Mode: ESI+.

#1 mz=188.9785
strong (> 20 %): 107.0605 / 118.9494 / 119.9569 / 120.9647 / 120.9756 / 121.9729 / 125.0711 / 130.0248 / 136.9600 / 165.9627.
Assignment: Likely inorganic or metal-containing ion. This scan alone may not settle the call. Confidence 0.76. Retention time: 361 s.

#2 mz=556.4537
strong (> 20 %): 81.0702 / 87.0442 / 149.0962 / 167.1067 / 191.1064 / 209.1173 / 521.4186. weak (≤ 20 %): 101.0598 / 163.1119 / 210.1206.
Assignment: Best ion formula, uncertain: C32H62NO6+. This scan alone may not settle the call. Confidence 0.66. Retention time: 361 s.
Peaks:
81.0702 = C6H9+
87.0442 = C4H7O2+
101.0598 = C5H9O2+
149.0962 = C10H13O+
163.1119 = C11H15O+
167.1067 = C10H15O2+
191.1064 = C12H15O2+
209.1173 = C12H17O3+
521.4186 = C32H57O5+ (H2O + NH3 lost)

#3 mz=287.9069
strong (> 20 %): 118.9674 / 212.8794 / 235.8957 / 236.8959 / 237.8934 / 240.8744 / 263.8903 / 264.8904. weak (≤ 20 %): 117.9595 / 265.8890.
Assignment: Likely inorganic or metal-containing ion. Confidence 0.80. Retention time: 363 s.

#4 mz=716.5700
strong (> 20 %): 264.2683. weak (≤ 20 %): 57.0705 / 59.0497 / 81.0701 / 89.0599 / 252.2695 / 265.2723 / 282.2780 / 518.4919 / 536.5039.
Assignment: Tentatively the lipid HexCer 34:1;O3 (C40H77NO9, [M+H]+). Confidence 0.70. Retention time: 365 s.
Peaks:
57.0705 = C4H9+
59.0497 = C3H7O+
81.0701 = C6H9+
252.2695 = C17H34N+
264.2683 = C18H34N+
282.2780 = C18H36NO+
518.4919 = C34H64NO2+ (C6H14O7 lost)
536.5039 = C34H66NO3+ (C6H12O6 lost)

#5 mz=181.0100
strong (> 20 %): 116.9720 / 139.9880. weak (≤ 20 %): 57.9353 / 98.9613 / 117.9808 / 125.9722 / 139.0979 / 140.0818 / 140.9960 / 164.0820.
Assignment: Likely inorganic or metal-containing ion. This scan alone may not settle the call. Confidence 0.78. Retention time: 365 s.

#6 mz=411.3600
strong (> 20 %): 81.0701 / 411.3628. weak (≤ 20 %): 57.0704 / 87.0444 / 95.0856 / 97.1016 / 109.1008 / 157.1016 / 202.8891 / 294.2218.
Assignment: Likely formula C29H46O ([M+H]+, ion C29H47O+). Confidence 0.79. Retention time: 367 s.
Peaks:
57.0704 = C4H9+
81.0701 = C6H9+
95.0856 = C7H11+
97.1016 = C7H13+
109.1008 = C8H13+
157.1016 = C12H13+
411.3628 = C29H47O+ precursor
Possible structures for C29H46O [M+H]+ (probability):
Stigmasta-3,5-dien-7-one, CCC(CCC(C)C1CCC2C3C(=O)C=C4C=CCCC4(C)C3CCC12C)C(C)C, p=0.53
Stigmasta-4,6-dien-3-one, CCC(CCC(C)C1CCC2C3C=CC4=CC(=O)CCC4(C)C3CCC12C)C(C)C, p=0.06
CCC(CCC(C)C1CCC2C3CC(=O)C4=CC=CCC4(C)C3CCC12C)C(C)C, p=0.05
none of these, p=0.36

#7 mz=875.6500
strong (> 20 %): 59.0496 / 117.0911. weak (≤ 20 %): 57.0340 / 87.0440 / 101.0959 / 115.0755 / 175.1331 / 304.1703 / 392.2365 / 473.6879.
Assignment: Low-mass fragments fit 87.0440 C4H7O2+, 59.0496 C3H7O+, 57.0340 C3H5O+. Retention time: 370 s.

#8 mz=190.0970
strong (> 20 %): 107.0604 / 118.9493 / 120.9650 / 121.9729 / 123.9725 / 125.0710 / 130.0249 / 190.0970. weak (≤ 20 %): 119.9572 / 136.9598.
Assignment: Likely formula C10H11N3O ([M+H]+, ion C10H12N3O+). Some main peaks are unassigned, so the spectrum may be mixed. Retention time: 372 s.

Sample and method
Source: Homo sapiens
Instrument: Q Exactive
Method: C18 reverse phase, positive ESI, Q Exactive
Material: oral cavity swab
Extract: ethanol-water (9:1)
Time: day 6
Keywords: SEED, untargeted metabolomics, fecal
MassIVE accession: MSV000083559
